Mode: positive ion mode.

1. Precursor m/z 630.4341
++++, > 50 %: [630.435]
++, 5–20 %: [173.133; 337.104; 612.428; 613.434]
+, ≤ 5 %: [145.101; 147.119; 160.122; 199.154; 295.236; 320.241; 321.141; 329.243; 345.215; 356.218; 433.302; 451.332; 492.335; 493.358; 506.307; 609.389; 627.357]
Ion formula probably C37H60NO7+. A better scan would help confirm this. RT 436 s.
Fragment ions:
145.101 C11H13+
173.133 C13H17+
320.241 C16H34NO5+
337.104 C20H17O5+
451.332 C34H43+
492.335 C28H46NO6+
506.307 C28H44NO7+
612.428 C37H58NO6+ (loss of H2O)
630.435 C37H60NO7+ (precursor)

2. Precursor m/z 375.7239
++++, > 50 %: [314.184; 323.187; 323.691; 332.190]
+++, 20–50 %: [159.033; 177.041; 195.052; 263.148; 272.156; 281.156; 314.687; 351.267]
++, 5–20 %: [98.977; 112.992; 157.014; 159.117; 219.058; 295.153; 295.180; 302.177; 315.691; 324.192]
Low-mass fragments fit 159.117 C12H15+. RT 444 s.

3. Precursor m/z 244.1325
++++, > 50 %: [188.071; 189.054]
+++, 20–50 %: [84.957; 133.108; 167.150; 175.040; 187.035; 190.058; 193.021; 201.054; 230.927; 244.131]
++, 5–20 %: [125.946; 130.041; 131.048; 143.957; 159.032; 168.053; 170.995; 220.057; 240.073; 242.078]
Ion formula probably C15H18NO2+. Much of the strong signal is not assigned to this ion. RT 463 s.

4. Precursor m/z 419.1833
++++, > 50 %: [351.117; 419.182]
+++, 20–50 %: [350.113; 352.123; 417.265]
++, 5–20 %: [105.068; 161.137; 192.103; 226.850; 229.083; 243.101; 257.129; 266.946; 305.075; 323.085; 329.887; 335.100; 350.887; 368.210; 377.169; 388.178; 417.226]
Likely formula C24H28O5 ([M+Na]+, ion C24H28NaO5+). A better scan would help confirm this. RT 487 s.
Fragment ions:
229.083 C12H14NaO3+
351.117 C19H20NaO5+ (loss of C5H8)
377.169 C22H26NaO4+ (loss of C2H2O)
419.182 C24H28NaO5+ (precursor)

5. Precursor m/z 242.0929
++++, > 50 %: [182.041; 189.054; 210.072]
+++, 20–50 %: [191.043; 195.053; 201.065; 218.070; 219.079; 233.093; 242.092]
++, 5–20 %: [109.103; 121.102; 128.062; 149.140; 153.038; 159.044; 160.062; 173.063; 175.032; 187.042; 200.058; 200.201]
Low-mass fragments fit 121.102 C9H13+. RT 501 s.

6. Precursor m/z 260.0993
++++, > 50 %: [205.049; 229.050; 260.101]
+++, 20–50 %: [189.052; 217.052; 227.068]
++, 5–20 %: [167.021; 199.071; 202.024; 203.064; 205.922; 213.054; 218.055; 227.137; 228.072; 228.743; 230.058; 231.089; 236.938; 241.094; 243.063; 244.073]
Likely formula C15H14O4 ([M+H]+, ion C15H15O4+). The selected precursor is its M+1 isotope peak. RT 511 s.

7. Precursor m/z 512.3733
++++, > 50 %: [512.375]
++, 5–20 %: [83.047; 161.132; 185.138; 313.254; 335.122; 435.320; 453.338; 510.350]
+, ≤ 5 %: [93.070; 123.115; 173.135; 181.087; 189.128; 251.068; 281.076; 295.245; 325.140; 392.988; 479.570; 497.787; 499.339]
Low-mass fragments fit 161.132 C12H17+, 93.070 C7H9+. RT 526 s.

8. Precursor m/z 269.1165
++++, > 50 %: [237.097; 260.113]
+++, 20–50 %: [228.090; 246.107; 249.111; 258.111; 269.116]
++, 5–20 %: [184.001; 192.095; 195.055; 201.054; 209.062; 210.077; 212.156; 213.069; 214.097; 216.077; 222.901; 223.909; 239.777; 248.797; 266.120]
Losses from the precursor: HF to 249.111, C5H8 to 201.054. RT 533 s.

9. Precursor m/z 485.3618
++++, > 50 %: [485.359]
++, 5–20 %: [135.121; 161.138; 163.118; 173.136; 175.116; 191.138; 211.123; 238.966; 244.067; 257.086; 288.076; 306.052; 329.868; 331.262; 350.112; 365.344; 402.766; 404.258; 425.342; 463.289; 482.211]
Ion formula probably C31H49O4+. RT 545 s.

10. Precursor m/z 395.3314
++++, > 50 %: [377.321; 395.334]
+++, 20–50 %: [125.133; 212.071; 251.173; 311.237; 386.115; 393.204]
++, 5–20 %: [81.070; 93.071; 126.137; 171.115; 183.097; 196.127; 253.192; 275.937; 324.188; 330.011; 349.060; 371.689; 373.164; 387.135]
Ion formula probably C28H43O+. Much of the strong signal is not assigned to this ion. RT 547 s.

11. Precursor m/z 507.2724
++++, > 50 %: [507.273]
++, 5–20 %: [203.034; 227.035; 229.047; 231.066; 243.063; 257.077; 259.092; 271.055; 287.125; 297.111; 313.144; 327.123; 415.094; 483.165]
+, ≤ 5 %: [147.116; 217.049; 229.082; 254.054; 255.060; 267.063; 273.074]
Not annotated. RT 556 s.

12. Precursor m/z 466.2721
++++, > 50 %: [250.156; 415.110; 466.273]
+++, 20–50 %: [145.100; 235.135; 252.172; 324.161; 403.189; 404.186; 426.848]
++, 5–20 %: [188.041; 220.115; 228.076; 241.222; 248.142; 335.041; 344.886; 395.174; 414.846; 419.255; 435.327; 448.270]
Unassigned. RT 557 s.

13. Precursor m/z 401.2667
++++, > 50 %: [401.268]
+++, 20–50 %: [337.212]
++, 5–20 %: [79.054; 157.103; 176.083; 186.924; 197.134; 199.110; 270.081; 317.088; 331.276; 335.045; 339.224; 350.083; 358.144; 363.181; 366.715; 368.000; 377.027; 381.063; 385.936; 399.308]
Ion formula probably C23H38NaO4+. Another ion of the same compound would help confirm this. RT 576 s.

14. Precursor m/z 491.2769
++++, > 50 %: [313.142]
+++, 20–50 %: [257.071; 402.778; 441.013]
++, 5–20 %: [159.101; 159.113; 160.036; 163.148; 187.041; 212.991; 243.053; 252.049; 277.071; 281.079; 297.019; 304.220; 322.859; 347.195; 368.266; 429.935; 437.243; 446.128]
Losses from the precursor: 3 H2O to 437.243. Low-mass fragments fit 163.148 C12H19+. RT 583 s.

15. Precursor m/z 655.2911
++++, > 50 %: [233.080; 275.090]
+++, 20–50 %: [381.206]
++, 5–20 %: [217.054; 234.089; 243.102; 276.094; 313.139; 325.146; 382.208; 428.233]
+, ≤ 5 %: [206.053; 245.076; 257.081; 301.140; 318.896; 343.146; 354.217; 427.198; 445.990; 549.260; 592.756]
Ion formula probably C39H43O9+. RT 589 s.
Chance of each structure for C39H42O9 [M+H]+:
C=CC(C)(C)c1cc2c(OC3c4c(cc(OC)c5ccc(=O)oc45)OC(C)(C)C3O)c3c(c(C(C)(C)C=C)c2oc1=O)OC(C)(C)C=C3 (in silico), p=0.15
something else, p=0.85
Fragment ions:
217.054 C5H13O9+
233.080 C13H13O4+
243.102 C15H15O3+
257.081 C15H13O4+
275.090 C15H15O5+
325.146 C13H25O9+
381.206 C24H29O4+

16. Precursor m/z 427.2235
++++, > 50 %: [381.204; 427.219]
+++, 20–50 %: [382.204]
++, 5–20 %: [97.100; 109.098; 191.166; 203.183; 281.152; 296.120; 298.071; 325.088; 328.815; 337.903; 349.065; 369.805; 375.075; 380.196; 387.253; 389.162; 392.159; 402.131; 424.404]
Losses from the precursor: CH3NO to 382.204. Low-mass fragments fit 97.100 C7H13+. Ranked ion formulas (unconfirmed): C24H31N2O5+, score 0.14. RT 592 s.

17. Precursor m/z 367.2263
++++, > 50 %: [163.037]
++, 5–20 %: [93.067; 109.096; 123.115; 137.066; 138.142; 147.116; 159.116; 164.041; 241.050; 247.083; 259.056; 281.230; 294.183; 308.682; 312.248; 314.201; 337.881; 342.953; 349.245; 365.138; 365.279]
Likely formula C24H30O3 ([M+H]+, ion C24H31O3+). Much of the strong signal is not assigned to this ion. RT 604 s.

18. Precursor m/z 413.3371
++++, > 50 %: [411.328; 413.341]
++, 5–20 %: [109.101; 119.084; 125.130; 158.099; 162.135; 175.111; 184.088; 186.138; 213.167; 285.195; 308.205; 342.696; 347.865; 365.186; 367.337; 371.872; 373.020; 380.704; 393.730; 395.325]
Ion formula probably C28H45O2+. A better scan would help confirm this. RT 629 s.

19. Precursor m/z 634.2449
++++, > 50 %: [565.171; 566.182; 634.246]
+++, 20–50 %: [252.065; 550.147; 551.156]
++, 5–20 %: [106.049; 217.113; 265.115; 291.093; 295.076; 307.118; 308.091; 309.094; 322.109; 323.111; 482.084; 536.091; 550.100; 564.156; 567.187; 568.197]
Losses from the precursor: C5H8 to 566.182. Low-mass fragments fit 106.049 C3H8NO3+. Ranked ion formulas (unconfirmed): C38H36NO8+, score 0.11. RT 631 s.

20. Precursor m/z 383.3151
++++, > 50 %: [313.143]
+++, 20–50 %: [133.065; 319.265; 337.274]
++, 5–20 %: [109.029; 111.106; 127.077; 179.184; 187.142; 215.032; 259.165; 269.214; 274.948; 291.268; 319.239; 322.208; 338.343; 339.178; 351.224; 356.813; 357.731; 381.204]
Ion formula probably C23H43O4+. A better scan would help confirm this. Much of the strong signal is not assigned to this ion. RT 649 s.

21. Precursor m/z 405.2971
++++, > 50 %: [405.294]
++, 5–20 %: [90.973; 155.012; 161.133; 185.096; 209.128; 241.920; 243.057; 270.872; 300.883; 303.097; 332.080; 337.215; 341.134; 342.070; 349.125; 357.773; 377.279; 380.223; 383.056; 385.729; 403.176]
Ion formula probably C23H42NaO4+. Another ion of the same compound would help confirm this. RT 650 s.

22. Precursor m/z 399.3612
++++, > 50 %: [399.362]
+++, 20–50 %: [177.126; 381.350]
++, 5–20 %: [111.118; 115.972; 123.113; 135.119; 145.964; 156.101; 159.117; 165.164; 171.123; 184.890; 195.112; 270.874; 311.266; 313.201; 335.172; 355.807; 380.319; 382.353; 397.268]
Ion formula probably C28H47O+. RT 657 s.

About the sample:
Species: Citrus sinensis
Acquired on: maXis 4G
Preparation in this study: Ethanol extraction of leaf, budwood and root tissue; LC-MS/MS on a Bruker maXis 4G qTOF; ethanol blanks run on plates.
This injection: extract: ethanol; material: Roots; strain: Hamlin scion
Project: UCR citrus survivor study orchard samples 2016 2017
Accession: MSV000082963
